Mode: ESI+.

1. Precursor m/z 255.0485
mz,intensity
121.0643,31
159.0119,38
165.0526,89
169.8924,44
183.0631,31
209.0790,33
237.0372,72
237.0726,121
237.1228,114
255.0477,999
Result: Neutral losses: H2O to 237.0372. Small ions: 121.0643 C8H9O+. It comes off at 70 s.

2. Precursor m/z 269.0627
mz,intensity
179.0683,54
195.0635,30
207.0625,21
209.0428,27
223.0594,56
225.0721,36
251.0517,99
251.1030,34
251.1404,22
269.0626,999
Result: The ion is C10H14NaO7+. This scan alone may not settle the call. It comes off at 77 s.

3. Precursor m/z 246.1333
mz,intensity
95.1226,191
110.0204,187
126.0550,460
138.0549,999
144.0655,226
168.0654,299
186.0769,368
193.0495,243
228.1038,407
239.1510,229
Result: Ion formula probably C11H20NO5+. It comes off at 81 s.

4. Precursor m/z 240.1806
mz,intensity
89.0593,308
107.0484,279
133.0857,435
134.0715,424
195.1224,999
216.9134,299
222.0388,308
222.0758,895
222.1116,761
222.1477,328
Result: The ion is C10H26NO5+. This scan alone may not settle the call. It comes off at 82 s.

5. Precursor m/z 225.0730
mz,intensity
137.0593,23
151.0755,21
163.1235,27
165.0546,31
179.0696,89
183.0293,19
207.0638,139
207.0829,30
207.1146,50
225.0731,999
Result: Likely formula C9H14O5 ([M+Na]+, ion C9H14NaO5+). It comes off at 83 s.

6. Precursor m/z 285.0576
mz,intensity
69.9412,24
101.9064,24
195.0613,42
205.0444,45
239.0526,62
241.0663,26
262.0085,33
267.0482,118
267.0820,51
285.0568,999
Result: Ion formula probably C10H14NaO8+. It comes off at 87 s.

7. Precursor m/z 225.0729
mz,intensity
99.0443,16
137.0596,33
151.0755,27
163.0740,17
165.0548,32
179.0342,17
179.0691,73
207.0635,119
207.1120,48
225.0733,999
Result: Likely formula C9H14O5 ([M+Na]+, ion C9H14NaO5+). It comes off at 90 s.

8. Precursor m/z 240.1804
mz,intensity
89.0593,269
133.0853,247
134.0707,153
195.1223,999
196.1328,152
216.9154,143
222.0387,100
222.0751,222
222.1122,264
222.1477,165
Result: The ion is C10H26NO5+. This scan alone may not settle the call. It comes off at 93 s.

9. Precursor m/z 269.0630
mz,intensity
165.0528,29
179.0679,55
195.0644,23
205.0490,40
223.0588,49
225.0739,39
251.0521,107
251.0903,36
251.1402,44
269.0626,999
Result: Ion formula probably C10H14NaO7+. It comes off at 101 s.

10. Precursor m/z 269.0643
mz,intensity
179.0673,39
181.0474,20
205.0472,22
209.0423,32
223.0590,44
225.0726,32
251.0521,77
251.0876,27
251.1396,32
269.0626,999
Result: Neutral losses: CH2O2 to 223.0590, C2H4O2 to 209.0423, CH2O2 + H2O to 205.0472. It comes off at 103 s.

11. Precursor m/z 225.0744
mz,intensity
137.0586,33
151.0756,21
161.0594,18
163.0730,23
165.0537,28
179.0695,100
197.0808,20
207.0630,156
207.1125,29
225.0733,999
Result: Neutral losses: H2O to 207.0630, CH2O2 to 179.0695, C2H4O2 to 165.0537, CH2O2 + H2O to 161.0594. Small ions: 151.0756 C9H11O2+. It comes off at 103 s.

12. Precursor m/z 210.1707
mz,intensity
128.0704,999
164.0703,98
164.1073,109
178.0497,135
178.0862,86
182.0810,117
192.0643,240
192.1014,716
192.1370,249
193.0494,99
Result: Unassigned. It comes off at 104 s.

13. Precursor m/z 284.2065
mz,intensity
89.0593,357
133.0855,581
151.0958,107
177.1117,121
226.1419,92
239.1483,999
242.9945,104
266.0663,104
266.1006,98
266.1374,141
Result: Likely formula C12H26O6 ([M+NH4]+, ion C12H30NO6+). Class: Organooxygen compounds. (p = 0.89). It comes off at 108 s.
Candidates for C12H26O6 [M+NH4]+, with the chance of each: 3,6,9,12,15-Pentaoxaheptadecan-1-ol, CCOCCOCCOCCOCCOCCO 41%; something else 59%
Peaks: m/z 239.1483 C10H23O6+ (C2H7N lost); m/z 151.0958 C6H15O4+; m/z 133.0855 C6H13O3+; m/z 89.0593 C4H9O2+

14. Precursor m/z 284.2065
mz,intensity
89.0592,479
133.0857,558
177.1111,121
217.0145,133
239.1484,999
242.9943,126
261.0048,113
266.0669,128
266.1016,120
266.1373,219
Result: Likely formula C12H26O6 ([M+NH4]+, ion C12H30NO6+). Class: Organooxygen compounds. (p = 0.88). It comes off at 109 s.
Candidates for C12H26O6 [M+NH4]+, with the chance of each: 3,6,9,12,15-Pentaoxaheptadecan-1-ol, CCOCCOCCOCCOCCOCCO 41%; something else 59%
Peaks: m/z 239.1484 C10H23O6+ (C2H7N lost); m/z 133.0857 C6H13O3+; m/z 89.0592 C4H9O2+

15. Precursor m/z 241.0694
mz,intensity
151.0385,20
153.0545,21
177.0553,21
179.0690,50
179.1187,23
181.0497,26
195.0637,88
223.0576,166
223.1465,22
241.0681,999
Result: Neutral losses: CH2O2 to 195.0637. Small ions: 153.0545 C8H9O3+. It comes off at 113 s.

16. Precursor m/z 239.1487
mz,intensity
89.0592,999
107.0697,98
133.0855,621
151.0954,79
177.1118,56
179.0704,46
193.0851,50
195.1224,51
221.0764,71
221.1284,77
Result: [M+H]+ of C10H22O6; probably pentaethylene glycol, OCCOCCOCCOCCOCCO or a near isomer. Class: Organooxygen compounds. (p = 0.79). It comes off at 115 s.
Candidates for C10H22O6 [M+H]+, with the chance of each: pentaethylene glycol, OCCOCCOCCOCCOCCO 49%; something else 51%
Peaks: m/z 195.1224 C8H19O5+ (C2H4O lost); m/z 177.1118 C8H17O4+ (C2H6O2 lost); m/z 151.0954 C6H15O4+ (C4H8O2 lost); m/z 133.0855 C6H13O3+; m/z 107.0697 C4H11O3+; m/z 89.0592 C4H9O2+

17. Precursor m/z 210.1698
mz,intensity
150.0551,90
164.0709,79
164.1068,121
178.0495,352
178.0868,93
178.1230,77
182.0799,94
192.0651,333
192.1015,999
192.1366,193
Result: Ion formula probably C9H24NO4+. Another ion of the same compound would help confirm this. It comes off at 116 s.

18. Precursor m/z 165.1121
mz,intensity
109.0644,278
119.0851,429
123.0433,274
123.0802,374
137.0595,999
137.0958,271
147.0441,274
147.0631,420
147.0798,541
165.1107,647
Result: The ion is C7H17O4+. This scan alone may not settle the call. It comes off at 117 s.

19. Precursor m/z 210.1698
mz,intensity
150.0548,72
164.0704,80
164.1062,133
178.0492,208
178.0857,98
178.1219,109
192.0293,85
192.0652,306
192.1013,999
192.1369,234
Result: Ion formula probably C9H24NO4+. Another ion of the same compound would help confirm this. It comes off at 118 s.

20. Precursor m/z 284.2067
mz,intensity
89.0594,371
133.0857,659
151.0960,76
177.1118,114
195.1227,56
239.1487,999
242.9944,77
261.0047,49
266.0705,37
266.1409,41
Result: Tentatively 3,6,9,12,15-Pentaoxaheptadecan-1-ol, CCOCCOCCOCCOCCOCCO (C12H26O6, [M+NH4]+). Class: Organooxygen compounds. (p = 0.53). It comes off at 122 s.
Candidates for C12H26O6 [M+NH4]+, with the chance of each: 3,6,9,12,15-Pentaoxaheptadecan-1-ol, CCOCCOCCOCCOCCOCCO 53%; something else 47%
Peaks: m/z 239.1487 C10H23O6+ (C2H7N lost); m/z 195.1227 C8H19O5+ (C4H11NO lost); m/z 151.0960 C6H15O4+; m/z 133.0857 C6H13O3+; m/z 89.0594 C4H9O2+

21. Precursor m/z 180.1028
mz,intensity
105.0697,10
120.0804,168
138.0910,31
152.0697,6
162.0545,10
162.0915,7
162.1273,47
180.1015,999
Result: Neutral losses: C2H2O to 138.0910. Small ions: 138.0910 C8H12NO+, 120.0804 C8H10N+, 105.0697 C8H9+. Possible markers: 120.0804 (phenylalanine immonium). It comes off at 126 s.

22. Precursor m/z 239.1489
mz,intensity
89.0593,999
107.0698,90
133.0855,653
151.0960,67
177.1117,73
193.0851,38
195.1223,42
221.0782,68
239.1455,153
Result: [M+H]+ of C10H22O6; probably pentaethylene glycol, OCCOCCOCCOCCOCCO or a near isomer. Class: Organooxygen compounds. (p = 0.81). It comes off at 127 s.
Candidates for C10H22O6 [M+H]+, with the chance of each: pentaethylene glycol, OCCOCCOCCOCCOCCO 50%; something else 50%
Peaks: m/z 195.1223 C8H19O5+ (C2H4O lost); m/z 177.1117 C8H17O4+ (C2H6O2 lost); m/z 151.0960 C6H15O4+ (C4H8O2 lost); m/z 133.0855 C6H13O3+; m/z 107.0698 C4H11O3+; m/z 89.0593 C4H9O2+

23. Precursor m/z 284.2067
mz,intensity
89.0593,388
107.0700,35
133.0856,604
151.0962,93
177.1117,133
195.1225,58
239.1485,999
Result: Tentatively 3,6,9,12,15-Pentaoxaheptadecan-1-ol, CCOCCOCCOCCOCCOCCO (C12H26O6, [M+NH4]+). Class: Organooxygen compounds. (p = 0.54). It comes off at 132 s.
Candidates for C12H26O6 [M+NH4]+, with the chance of each: 3,6,9,12,15-Pentaoxaheptadecan-1-ol, CCOCCOCCOCCOCCOCCO 54%; something else 46%
Peaks: m/z 239.1485 C10H23O6+ (C2H7N lost); m/z 195.1225 C8H19O5+ (C4H11NO lost); m/z 151.0962 C6H15O4+; m/z 133.0856 C6H13O3+; m/z 89.0593 C4H9O2+

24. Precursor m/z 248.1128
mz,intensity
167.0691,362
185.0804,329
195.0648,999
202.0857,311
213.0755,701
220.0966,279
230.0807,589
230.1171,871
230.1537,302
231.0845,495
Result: Ion formula probably C10H18NO6+. It comes off at 133 s.

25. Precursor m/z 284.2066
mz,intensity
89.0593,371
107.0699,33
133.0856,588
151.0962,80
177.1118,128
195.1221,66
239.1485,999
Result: Tentatively 3,6,9,12,15-Pentaoxaheptadecan-1-ol, CCOCCOCCOCCOCCOCCO (C12H26O6, [M+NH4]+). Class: Organooxygen compounds. (p = 0.54). It comes off at 134 s.
Candidates for C12H26O6 [M+NH4]+, with the chance of each: 3,6,9,12,15-Pentaoxaheptadecan-1-ol, CCOCCOCCOCCOCCOCCO 54%; something else 46%
Peaks: m/z 239.1485 C10H23O6+ (C2H7N lost); m/z 195.1221 C8H19O5+ (C4H11NO lost); m/z 151.0962 C6H15O4+; m/z 133.0856 C6H13O3+; m/z 89.0593 C4H9O2+

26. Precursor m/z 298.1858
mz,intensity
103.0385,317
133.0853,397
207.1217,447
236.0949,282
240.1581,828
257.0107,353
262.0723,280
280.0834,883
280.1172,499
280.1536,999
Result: The ion is C12H28NO7+. This scan alone may not settle the call. It comes off at 136 s.

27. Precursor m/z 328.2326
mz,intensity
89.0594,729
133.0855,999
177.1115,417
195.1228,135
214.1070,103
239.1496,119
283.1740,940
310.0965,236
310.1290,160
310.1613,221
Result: Likely formula C14H30O7 ([M+NH4]+, ion C14H34NO7+). Class: Organooxygen compounds. (p = 0.86). It comes off at 138 s.
Candidates for C14H30O7 [M+NH4]+, with the chance of each: CCOCCOCCOCCOCCOCCOCCO 60%; something else 40%
Peaks: m/z 283.1740 C12H27O7+ (C2H7N lost); m/z 195.1228 C8H19O5+; m/z 177.1115 C8H17O4+; m/z 133.0855 C6H13O3+; m/z 89.0594 C4H9O2+

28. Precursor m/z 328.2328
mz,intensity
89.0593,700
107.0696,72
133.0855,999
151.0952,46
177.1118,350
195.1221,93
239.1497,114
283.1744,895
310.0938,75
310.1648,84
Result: Likely formula C14H30O7 ([M+NH4]+, ion C14H34NO7+). Class: Organooxygen compounds. (p = 0.89). It comes off at 143 s.
Candidates for C14H30O7 [M+NH4]+, with the chance of each: CCOCCOCCOCCOCCOCCOCCO 61%; something else 39%
Peaks: m/z 283.1744 C12H27O7+ (C2H7N lost); m/z 195.1221 C8H19O5+; m/z 177.1118 C8H17O4+; m/z 151.0952 C6H15O4+; m/z 133.0855 C6H13O3+; m/z 107.0696 C4H11O3+; m/z 89.0593 C4H9O2+

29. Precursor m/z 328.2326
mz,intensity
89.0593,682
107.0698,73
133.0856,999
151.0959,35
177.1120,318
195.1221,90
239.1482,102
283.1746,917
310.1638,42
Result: Likely formula C14H30O7 ([M+NH4]+, ion C14H34NO7+). Class: Organooxygen compounds. (p = 0.90). It comes off at 145 s.
Candidates for C14H30O7 [M+NH4]+, with the chance of each: CCOCCOCCOCCOCCOCCOCCO 61%; something else 39%
Peaks: m/z 283.1746 C12H27O7+ (C2H7N lost); m/z 239.1482 C10H23O6+ (C4H11NO lost); m/z 195.1221 C8H19O5+; m/z 177.1120 C8H17O4+; m/z 133.0856 C6H13O3+; m/z 107.0698 C4H11O3+; m/z 89.0593 C4H9O2+

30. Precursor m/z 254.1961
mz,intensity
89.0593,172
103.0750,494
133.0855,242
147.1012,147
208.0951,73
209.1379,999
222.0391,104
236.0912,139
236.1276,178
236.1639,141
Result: Likely formula C11H24O5 ([M+NH4]+, ion C11H28NO5+). Class: Organooxygen compounds. (p = 0.82). It comes off at 146 s.
Candidates for C11H24O5 [M+NH4]+, with the chance of each: 1-[2-[2-(2-ethoxyethoxy)ethoxy]ethoxy]-2-methoxyethane, CCOCCOCCOCCOCCOC 16%; something else 84%
Peaks: m/z 209.1379 C9H21O5+ (C2H7N lost); m/z 133.0855 C6H13O3+; m/z 103.0750 C5H11O2+; m/z 89.0593 C4H9O2+

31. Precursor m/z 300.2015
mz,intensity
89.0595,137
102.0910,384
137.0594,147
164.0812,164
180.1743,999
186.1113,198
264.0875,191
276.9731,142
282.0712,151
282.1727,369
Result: Ion formula probably C12H30NO7+. This scan alone may not settle the call. It comes off at 151 s.

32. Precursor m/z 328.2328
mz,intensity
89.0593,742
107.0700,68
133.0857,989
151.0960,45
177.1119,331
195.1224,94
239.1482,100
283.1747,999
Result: Likely formula C14H30O7 ([M+NH4]+, ion C14H34NO7+). Class: Organooxygen compounds. (p = 0.90). It comes off at 155 s.
Candidates for C14H30O7 [M+NH4]+, with the chance of each: CCOCCOCCOCCOCCOCCOCCO 61%; something else 39%
Peaks: m/z 283.1747 C12H27O7+ (C2H7N lost); m/z 239.1482 C10H23O6+ (C4H11NO lost); m/z 195.1224 C8H19O5+; m/z 177.1119 C8H17O4+; m/z 151.0960 C6H15O4+; m/z 133.0857 C6H13O3+; m/z 107.0700 C4H11O3+; m/z 89.0593 C4H9O2+

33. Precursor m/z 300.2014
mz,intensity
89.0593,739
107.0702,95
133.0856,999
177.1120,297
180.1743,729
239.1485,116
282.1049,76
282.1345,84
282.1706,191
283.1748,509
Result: Likely Hexaethylene glycol, OCCOCCOCCOCCOCCOCCO (C12H26O7, [M+NH4]+). Class: Organooxygen compounds. (p = 0.89). It comes off at 157 s.
Candidates for C12H26O7 [M+NH4]+, with the chance of each: Hexaethylene glycol, OCCOCCOCCOCCOCCOCCO 89%; something else 11%
Peaks: m/z 283.1748 C12H27O7+ (NH3 lost); m/z 239.1485 C10H23O6+ (*OCCOCCOCCOCCOCCO); m/z 133.0856 C6H13O3+ (*CCOCCOCCO); m/z 107.0702 C4H11O3+ (*OCCOCCO); m/z 89.0593 C4H9O2+ (*CCOCCO)

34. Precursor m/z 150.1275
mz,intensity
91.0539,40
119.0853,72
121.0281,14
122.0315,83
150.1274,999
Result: The ion is C10H16N+. Class: Benzene and substituted derivatives. (p = 1.00). It comes off at 161 s.
Peaks: m/z 150.1274 precursor; m/z 119.0853 C9H11+ (CH5N lost); m/z 91.0539 C7H7+ (C3H9N lost)

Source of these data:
Source given for the study: environmental samples
Instrument: LTQ Orbitrap Elite
Material: aerosol
Method: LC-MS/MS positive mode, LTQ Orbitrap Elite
Latitude and longitude as deposited: 32.54 N, 117.12 W
Setting: coastal air
Site: Border Field
Data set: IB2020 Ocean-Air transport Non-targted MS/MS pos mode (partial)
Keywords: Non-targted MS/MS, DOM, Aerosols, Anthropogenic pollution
